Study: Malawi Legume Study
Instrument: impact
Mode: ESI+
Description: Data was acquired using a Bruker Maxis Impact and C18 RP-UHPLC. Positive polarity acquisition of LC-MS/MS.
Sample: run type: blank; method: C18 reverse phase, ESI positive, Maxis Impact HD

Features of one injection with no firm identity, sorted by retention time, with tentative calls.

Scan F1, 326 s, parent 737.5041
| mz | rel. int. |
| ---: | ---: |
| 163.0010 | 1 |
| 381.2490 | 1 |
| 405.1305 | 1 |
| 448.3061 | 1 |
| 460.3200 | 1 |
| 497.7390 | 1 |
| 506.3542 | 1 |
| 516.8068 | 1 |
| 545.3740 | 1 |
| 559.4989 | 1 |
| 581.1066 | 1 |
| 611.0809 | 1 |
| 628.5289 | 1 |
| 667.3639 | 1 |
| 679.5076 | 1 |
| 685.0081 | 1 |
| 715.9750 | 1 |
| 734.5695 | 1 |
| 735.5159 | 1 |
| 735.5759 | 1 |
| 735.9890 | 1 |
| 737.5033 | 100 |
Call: Ion formula C36H74NaO13+; adduct and structure open. This ion alone may not settle the call.

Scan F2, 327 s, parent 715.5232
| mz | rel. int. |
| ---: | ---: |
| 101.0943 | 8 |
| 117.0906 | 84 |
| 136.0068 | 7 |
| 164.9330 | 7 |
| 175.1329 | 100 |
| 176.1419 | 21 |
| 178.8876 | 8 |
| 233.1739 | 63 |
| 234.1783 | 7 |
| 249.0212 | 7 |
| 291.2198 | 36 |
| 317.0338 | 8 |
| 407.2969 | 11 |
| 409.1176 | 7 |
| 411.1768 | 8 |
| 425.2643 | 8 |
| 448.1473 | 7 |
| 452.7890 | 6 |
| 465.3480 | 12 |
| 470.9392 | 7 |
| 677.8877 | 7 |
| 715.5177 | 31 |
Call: Tentatively PPG (12), CC(O)COC(C)COC(C)COC(C)COC(C)COC(C)COC(C)COC(C)COC(C)COC(C)COC(C)COC(C)CO (C36H74O13, [M+H]+). Likely class: Organooxygen compounds. This scan alone may not settle the call.
Chance of each structure for C36H74O13 [M+H]+: PPG (12), CC(O)COC(C)COC(C)COC(C)COC(C)COC(C)COC(C)COC(C)COC(C)COC(C)COC(C)COC(C)CO (0.59) | other (0.41)
Annotated peaks: 117.0906 = C6H13O2+ | 175.1329 = C9H19O3+ | 233.1739 = C12H25O4+ | 715.5177 = C36H75O13+ (precursor)

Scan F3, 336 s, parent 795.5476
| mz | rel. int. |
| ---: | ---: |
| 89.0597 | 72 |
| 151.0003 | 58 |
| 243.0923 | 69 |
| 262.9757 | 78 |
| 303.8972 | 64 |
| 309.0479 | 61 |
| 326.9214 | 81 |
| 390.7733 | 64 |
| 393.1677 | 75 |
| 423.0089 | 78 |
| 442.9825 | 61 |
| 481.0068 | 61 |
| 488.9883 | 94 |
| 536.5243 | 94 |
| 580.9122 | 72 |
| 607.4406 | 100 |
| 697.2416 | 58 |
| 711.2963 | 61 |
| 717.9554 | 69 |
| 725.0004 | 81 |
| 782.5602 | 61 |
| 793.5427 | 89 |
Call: Best ion formula, uncertain: C39H80NaO14+. This ion alone may not settle the call.

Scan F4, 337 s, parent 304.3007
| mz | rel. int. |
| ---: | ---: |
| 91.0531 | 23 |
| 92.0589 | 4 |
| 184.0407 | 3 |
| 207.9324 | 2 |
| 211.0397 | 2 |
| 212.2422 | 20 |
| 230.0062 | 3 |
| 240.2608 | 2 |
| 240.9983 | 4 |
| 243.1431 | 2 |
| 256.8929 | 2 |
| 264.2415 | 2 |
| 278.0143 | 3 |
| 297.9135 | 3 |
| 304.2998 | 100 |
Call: Best ion formula, uncertain: C21H38N+. This scan alone may not settle the call.

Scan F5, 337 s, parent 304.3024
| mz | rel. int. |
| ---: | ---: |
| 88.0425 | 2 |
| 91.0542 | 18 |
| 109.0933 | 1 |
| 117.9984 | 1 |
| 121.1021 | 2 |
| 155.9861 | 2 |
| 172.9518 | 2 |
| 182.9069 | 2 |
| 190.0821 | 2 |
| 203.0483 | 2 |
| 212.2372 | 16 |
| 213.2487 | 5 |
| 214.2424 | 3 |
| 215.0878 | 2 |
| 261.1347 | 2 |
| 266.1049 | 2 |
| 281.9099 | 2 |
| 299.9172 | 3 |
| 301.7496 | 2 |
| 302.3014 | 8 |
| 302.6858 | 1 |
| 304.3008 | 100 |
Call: [M]+ of C21H38N; probably Benzododecinium, CCCCCCCCCCCC[N+](C)(C)Cc1ccccc1 or a near isomer. This scan alone may not settle the call.
Chance of each structure: Benzododecinium, CCCCCCCCCCCC[N+](C)(C)Cc1ccccc1 as [M]+ (0.44) | N-benzyltetradecan-1-amine, CCCCCCCCCCCCCCNCc1ccccc1 as [M+H]+ (0.03) | other (0.53)
Annotated peaks: 91.0542 = C7H7+ | 121.1021 = C9H13+ | 212.2372 = C14H30N+ loss of C7H8 | 304.3008 = C21H38N+ (precursor)

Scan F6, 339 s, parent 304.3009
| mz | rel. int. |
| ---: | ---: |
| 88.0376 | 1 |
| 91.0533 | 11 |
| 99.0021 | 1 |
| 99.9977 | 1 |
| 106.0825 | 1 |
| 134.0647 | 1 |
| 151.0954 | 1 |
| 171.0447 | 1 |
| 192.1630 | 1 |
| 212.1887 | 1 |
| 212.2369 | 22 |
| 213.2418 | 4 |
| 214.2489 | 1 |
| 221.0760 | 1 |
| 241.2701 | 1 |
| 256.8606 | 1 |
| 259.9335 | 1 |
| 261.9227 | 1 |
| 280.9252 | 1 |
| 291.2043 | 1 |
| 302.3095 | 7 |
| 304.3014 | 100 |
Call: [M]+ of C21H38N; probably Benzododecinium, CCCCCCCCCCCC[N+](C)(C)Cc1ccccc1 or a near isomer. Likely class: Benzene and substituted derivatives.
Chance of each structure for C21H38N [M]+: Benzododecinium, CCCCCCCCCCCC[N+](C)(C)Cc1ccccc1 (0.90) | other (0.10)
Annotated peaks: 91.0533 = C7H7+ | 212.2369 = C14H30N+ loss of C7H8 | 304.3014 = C21H38N+ (precursor)

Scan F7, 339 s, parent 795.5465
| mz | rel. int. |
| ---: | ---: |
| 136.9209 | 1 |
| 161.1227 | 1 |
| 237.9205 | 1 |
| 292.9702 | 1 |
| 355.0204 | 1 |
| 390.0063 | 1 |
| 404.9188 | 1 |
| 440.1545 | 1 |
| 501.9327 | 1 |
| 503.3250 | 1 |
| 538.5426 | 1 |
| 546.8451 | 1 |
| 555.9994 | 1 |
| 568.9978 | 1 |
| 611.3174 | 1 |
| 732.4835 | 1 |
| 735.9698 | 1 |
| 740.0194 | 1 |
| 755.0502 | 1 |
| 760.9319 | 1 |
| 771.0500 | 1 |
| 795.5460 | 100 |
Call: Best ion formula, uncertain: C39H80NaO14+. This ion alone may not settle the call.

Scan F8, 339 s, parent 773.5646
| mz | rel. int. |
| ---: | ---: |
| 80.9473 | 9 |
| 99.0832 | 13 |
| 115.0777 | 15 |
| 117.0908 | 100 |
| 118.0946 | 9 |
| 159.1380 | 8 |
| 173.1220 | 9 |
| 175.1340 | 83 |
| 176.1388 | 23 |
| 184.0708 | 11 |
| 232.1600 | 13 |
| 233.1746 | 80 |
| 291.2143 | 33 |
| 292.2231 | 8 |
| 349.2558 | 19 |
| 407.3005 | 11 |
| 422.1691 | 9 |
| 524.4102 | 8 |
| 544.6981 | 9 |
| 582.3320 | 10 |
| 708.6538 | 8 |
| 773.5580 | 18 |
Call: Likely CC(O)COC(C)COC(C)COC(C)COC(C)COC(C)COC(C)COC(C)COC(C)COC(C)COC(C)COC(C)COC(C)CO (C39H80O14, [M+H]+). Likely class: Organooxygen compounds.
Chance of each structure for C39H80O14 [M+H]+: CC(O)COC(C)COC(C)COC(C)COC(C)COC(C)COC(C)COC(C)COC(C)COC(C)COC(C)COC(C)COC(C)CO (0.72) | other (0.28)
Annotated peaks: 117.0908 = C6H13O2+ | 159.1380 = C9H19O2+ | 175.1340 = C9H19O3+ | 233.1746 = C12H25O4+ | 407.3005 = C21H43O7+ | 773.5580 = C39H81O14+ (precursor)

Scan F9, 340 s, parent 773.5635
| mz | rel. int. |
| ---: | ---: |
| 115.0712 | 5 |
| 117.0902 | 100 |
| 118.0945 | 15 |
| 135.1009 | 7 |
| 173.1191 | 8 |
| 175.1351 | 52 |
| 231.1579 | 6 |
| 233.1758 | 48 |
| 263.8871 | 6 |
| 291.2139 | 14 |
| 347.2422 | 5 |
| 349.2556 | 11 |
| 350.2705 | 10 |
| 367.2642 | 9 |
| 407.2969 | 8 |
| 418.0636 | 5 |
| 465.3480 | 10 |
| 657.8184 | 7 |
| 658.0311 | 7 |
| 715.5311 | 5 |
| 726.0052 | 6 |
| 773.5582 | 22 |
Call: Ion C39H81O14+, likely [M+H]+ of C39H80O14; structure open.
Chance of each structure for C39H80O14 [M+H]+: CC(O)COC(C)COC(C)COC(C)COC(C)COC(C)COC(C)COC(C)COC(C)COC(C)COC(C)COC(C)COC(C)CO (0.38) | other (0.62)
Annotated peaks: 117.0902 = C6H13O2+ | 135.1009 = C6H15O3+ | 231.1579 = C12H23O4+ | 233.1758 = C12H25O4+ | 347.2422 = C18H35O6+ | 349.2556 = C25H33O+ | 367.2642 = C25H35O2+ | 407.2969 = C28H39O2+ | 773.5582 = C39H81O14+ (precursor)

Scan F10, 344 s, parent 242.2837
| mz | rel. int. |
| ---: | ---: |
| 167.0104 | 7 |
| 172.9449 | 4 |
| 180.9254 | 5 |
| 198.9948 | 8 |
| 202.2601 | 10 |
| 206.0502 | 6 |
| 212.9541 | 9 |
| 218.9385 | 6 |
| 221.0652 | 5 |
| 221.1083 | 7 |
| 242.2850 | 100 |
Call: Best ion formula, uncertain: C16H36N+.

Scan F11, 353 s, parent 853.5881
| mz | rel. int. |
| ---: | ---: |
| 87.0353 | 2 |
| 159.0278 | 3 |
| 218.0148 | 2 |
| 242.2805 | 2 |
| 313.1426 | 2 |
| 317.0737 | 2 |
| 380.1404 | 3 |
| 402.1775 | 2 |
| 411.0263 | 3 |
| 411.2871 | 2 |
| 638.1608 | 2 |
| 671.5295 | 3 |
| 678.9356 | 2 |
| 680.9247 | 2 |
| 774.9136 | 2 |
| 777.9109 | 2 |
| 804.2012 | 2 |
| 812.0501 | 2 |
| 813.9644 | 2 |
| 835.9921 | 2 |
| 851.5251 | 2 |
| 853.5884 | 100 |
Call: Best ion formula, uncertain: C42H86NaO15+. This ion alone may not settle the call.

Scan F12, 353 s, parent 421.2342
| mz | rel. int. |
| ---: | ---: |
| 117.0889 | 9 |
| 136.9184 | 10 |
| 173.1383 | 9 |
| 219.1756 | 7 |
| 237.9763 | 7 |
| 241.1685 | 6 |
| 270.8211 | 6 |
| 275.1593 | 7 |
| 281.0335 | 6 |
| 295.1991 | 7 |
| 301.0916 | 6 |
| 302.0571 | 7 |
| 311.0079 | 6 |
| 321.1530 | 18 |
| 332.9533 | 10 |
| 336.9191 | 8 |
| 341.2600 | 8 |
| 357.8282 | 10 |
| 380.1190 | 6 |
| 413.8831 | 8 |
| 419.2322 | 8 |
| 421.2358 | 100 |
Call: Best ion formula, uncertain: C18H39NaO7P+. This scan alone may not settle the call.

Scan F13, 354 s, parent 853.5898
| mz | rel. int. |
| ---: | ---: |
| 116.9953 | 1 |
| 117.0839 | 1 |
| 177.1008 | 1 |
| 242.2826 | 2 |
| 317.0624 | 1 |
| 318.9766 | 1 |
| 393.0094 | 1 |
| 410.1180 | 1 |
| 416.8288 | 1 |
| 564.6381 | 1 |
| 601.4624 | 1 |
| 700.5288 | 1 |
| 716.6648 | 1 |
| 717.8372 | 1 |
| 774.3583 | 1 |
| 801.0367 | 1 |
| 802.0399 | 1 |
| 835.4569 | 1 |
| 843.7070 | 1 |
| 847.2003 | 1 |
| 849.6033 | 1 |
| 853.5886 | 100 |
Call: Best ion formula, uncertain: C42H86NaO15+. This ion alone may not settle the call.

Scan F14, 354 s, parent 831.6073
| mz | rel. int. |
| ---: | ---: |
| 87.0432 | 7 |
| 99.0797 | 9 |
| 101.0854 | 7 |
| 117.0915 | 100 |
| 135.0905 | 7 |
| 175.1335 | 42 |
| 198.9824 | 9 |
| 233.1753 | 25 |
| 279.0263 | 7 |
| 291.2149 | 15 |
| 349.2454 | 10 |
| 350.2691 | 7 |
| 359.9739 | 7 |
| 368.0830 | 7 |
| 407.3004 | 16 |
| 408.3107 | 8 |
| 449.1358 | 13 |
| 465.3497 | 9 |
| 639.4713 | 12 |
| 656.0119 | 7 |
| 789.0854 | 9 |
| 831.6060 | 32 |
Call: Tentatively CC(O)COC(C)COC(C)COC(C)COC(C)COC(C)COC(C)COC(C)COC(C)COC(C)COC(C)COC(C)COC(C)COC(C)CO (C42H86O15, [M+H]+). Likely class: Organooxygen compounds. This scan alone may not settle the call.
Chance of each structure for C42H86O15 [M+H]+: CC(O)COC(C)COC(C)COC(C)COC(C)COC(C)COC(C)COC(C)COC(C)COC(C)COC(C)COC(C)COC(C)COC(C)CO (0.69) | other (0.31)
Annotated peaks: 87.0432 = C4H7O2+ | 99.0797 = C6H11O+ | 117.0915 = C6H13O2+ | 175.1335 = C9H19O3+ | 233.1753 = C12H25O4+ | 291.2149 = C15H31O5+ | 407.3004 = C21H43O7+ | 639.4713 = C33H67O11+ | 831.6060 = C42H87O15+ (precursor)

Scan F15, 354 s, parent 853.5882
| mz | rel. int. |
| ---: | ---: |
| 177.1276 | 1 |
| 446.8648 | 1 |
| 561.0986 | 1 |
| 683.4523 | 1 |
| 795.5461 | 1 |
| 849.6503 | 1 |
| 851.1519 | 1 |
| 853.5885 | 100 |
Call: Best ion formula, uncertain: C42H86NaO15+. This ion alone may not settle the call.

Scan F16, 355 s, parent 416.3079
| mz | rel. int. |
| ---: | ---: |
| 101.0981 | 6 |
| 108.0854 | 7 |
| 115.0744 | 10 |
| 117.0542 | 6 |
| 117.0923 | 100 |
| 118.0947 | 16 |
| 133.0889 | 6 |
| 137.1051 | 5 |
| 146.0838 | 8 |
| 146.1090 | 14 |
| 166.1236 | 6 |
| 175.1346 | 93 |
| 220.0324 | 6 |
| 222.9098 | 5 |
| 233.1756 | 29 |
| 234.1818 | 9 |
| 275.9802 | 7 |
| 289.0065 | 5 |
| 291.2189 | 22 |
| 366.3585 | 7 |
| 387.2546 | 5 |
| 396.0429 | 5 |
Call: Fragments with one fitting formula: 166.1236 C10H16NO+, 117.0923 C6H13O2+, 117.0542 C5H9O3+.

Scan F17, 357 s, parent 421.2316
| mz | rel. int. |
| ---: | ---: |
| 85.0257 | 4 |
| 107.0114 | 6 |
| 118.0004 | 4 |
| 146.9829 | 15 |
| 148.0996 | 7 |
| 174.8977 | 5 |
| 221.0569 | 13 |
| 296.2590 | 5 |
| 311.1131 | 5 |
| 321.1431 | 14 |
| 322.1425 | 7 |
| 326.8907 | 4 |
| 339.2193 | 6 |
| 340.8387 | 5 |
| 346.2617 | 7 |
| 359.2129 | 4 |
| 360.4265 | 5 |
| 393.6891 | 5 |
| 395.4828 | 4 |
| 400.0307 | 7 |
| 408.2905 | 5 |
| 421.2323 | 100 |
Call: Tentatively Tri(butoxyethyl)phosphate, CCCCOCCOP(=O)(OCCOCCCC)OCCOCCCC (C18H39O7P, [M+Na]+).

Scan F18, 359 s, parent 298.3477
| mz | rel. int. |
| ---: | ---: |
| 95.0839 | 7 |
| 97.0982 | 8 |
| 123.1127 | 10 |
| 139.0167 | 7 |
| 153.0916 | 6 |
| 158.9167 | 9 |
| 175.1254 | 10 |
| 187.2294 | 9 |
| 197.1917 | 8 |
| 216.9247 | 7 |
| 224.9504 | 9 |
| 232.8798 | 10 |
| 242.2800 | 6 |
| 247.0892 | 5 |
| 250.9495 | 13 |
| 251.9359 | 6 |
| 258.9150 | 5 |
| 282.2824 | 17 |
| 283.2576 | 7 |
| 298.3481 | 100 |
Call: Best ion formula, uncertain: C20H44N+.

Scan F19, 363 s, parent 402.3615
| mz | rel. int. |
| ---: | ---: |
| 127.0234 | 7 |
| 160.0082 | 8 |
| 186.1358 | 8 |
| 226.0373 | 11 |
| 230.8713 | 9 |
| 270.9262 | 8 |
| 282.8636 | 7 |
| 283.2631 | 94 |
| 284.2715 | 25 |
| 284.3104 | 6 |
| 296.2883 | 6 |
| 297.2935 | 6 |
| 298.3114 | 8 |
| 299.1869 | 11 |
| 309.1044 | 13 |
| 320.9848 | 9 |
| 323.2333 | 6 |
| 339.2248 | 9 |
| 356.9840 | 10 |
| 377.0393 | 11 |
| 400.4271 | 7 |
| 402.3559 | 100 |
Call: Best ion formula, uncertain: C23H48NO4+. This scan alone may not settle the call.
Chance of each structure: 2-hexadecanoyloxyethyl-bis(2-hydroxyethyl)-methylazanium, CCCCCCCCCCCCCCCC(=O)OCC[N+](C)(CCO)CCO as [M]+ (0.43) | 2-[2-[2-(methylamino)ethoxy]ethoxy]ethyl hexadecanoate, CCCCCCCCCCCCCCCC(=O)OCCOCCOCCNC as [M+H]+ (0.03) | other (0.54)
Annotated peaks: 283.2631 = C18H35O2+ | 298.3114 = C19H40NO+ | 402.3559 = C23H48NO4+ (precursor)

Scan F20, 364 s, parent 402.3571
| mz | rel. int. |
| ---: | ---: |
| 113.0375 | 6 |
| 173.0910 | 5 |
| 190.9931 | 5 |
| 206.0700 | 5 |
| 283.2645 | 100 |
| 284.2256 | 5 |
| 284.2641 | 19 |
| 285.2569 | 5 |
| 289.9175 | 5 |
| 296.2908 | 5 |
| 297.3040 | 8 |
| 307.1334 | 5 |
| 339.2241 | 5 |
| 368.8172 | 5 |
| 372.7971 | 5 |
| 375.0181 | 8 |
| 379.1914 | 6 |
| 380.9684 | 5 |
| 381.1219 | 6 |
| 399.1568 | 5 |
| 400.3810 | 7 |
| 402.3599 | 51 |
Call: Best ion formula, uncertain: C23H48NO4+.
Annotated peaks: 283.2645 = C18H35O2+ | 285.2569 = C21H33+ | 402.3599 = C23H48NO4+ (precursor)

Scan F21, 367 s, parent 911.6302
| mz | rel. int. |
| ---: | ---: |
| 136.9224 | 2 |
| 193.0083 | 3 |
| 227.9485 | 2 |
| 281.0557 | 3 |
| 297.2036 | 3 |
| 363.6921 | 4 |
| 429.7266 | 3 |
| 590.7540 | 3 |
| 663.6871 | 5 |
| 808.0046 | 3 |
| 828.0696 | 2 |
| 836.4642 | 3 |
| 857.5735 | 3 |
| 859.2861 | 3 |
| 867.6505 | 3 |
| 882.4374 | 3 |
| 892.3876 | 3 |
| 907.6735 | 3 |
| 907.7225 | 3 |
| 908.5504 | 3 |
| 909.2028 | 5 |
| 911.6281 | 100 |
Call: Best ion formula, uncertain: C45H92NaO16+. This ion alone may not settle the call.

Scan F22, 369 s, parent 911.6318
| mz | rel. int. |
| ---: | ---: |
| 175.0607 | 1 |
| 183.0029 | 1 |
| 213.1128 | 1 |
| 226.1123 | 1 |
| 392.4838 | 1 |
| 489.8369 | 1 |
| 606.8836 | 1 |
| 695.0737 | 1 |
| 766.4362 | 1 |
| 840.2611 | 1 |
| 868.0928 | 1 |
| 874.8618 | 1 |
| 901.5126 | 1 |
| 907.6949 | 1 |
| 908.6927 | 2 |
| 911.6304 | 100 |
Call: Best ion formula, uncertain: C45H92NaO16+. This ion alone may not settle the call.
